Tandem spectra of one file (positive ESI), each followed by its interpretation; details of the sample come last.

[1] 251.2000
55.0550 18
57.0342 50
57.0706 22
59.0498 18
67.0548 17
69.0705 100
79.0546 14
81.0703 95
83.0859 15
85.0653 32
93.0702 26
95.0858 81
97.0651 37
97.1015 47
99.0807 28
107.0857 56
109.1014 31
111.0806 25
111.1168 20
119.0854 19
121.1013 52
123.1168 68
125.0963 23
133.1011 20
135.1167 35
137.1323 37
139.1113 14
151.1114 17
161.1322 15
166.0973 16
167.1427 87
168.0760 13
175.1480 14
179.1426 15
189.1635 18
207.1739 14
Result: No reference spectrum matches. Formula: undetermined. Small ions: 135.1167 C10H15+, 133.1011 C10H13+, 125.0963 C8H13O+, 123.1168 C9H15+, 121.1013 C9H13+, 119.0854 C9H11+, 111.1168 C8H15+, 111.0806 C7H11O+, 109.1014 C8H13+, 107.0857 C8H11+, 99.0807 C6H11O+, 97.1015 C7H13+, 97.0651 C6H9O+, 95.0858 C7H11+, 93.0702 C7H9+, 85.0653 C5H9O+, 83.0859 C6H11+, 81.0703 C6H9+, 79.0546 C6H7+, 69.0705 C5H9+, 67.0548 C5H7+, 59.0498 C3H7O+. Retention time: 19.9 min.

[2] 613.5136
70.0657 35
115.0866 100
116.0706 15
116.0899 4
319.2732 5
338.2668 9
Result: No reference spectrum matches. Formula: undetermined. Small ions: 116.0706 C5H10NO2+, 115.0866 C5H11N2O+, 70.0657 C4H8N+. Retention time: 19.9 min.

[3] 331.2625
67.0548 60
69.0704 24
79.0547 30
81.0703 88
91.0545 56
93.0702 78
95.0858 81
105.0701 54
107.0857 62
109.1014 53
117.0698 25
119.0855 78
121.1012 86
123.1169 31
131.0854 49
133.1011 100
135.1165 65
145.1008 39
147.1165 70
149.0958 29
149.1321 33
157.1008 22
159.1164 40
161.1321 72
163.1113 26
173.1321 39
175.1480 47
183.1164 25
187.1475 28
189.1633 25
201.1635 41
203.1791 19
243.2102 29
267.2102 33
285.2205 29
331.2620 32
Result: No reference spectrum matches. Formula: undetermined. Small ions: 133.1011 C10H13+, 131.0854 C10H11+, 123.1169 C9H15+, 121.1012 C9H13+, 119.0855 C9H11+, 117.0698 C9H9+, 109.1014 C8H13+, 107.0857 C8H11+, 105.0701 C8H9+, 95.0858 C7H11+, 93.0702 C7H9+, 91.0545 C7H7+, 81.0703 C6H9+, 79.0547 C6H7+, 69.0704 C5H9+, 67.0548 C5H7+. Retention time: 19.8 min.

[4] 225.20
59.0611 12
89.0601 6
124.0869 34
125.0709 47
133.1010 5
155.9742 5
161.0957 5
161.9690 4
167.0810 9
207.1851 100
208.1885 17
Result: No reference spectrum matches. Formula: undetermined. Retention time: 19.8 min.

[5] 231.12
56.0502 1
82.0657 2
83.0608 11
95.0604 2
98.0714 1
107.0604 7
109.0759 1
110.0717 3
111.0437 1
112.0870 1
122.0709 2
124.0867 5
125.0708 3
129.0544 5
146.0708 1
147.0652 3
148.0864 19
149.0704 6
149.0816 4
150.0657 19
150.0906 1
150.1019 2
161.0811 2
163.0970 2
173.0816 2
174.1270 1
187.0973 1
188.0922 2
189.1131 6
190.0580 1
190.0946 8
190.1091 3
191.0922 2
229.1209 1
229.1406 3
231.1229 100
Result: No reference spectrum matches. Formula: undetermined. Small ions: 163.0970 C7H15O4+, 161.0811 C7H13O4+, 149.0816 C6H13O4+, 125.0708 C6H9N2O+, 112.0870 C5H10N3+, 109.0759 C6H9N2+, 107.0604 C6H7N2+, 95.0604 C5H7N2+. Retention time: 19.8 min.

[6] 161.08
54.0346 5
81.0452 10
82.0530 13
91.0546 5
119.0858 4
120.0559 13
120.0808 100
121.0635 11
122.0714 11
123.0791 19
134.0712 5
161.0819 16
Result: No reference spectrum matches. Formula: undetermined. Small ions: 122.0714 C6H8N3+, 81.0452 C4H5N2+. Retention time: 19.8 min.

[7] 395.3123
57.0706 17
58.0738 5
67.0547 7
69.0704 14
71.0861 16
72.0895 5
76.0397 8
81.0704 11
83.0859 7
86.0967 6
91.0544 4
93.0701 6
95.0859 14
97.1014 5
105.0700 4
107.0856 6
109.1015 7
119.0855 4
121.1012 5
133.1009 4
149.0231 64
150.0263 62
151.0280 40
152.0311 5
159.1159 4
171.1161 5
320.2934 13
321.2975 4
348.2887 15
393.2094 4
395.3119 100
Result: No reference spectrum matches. Formula: undetermined. Small ions: 121.1012 C9H13+, 119.0855 C9H11+, 109.1015 C8H13+, 107.0856 C8H11+, 105.0700 C8H9+, 97.1014 C7H13+, 95.0859 C7H11+, 93.0701 C7H9+, 91.0544 C7H7+, 86.0967 C5H12N+, 83.0859 C6H11+, 81.0704 C6H9+, 76.0397 C2H6NO2+, 71.0861 C5H11+, 69.0704 C5H9+, 67.0547 C5H7+. Retention time: 19.8 min.

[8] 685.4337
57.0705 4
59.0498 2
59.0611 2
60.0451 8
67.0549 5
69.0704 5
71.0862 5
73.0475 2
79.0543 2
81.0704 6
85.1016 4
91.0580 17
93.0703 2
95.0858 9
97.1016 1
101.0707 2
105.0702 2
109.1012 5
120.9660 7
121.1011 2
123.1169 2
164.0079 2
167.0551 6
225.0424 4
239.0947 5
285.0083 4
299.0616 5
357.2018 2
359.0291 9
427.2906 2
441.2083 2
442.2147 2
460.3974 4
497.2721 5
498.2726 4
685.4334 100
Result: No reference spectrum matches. Formula: undetermined. Small ions: 123.1169 C9H15+, 121.1011 C9H13+, 109.1012 C8H13+, 105.0702 C8H9+, 97.1016 C7H13+, 95.0858 C7H11+, 93.0703 C7H9+, 85.1016 C6H13+, 81.0704 C6H9+, 79.0543 C6H7+, 71.0862 C5H11+, 69.0704 C5H9+, 67.0549 C5H7+, 59.0611 C2H7N2+, 59.0498 C3H7O+, 57.0705 C4H9+. Retention time: 19.8 min.

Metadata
Organism or sample type: Nostoc punctiforme
Mass spectrometer: Q Exactive
Preparation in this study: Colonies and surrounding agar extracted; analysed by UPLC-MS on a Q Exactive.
Run details: extract: colony and surrounding agar; medium: BG11 agar (with nitrogen); strain: ATCC 29133 (PCC 73102); genotype: wild type
Project: Nostoc punctiforme ATCC 29133
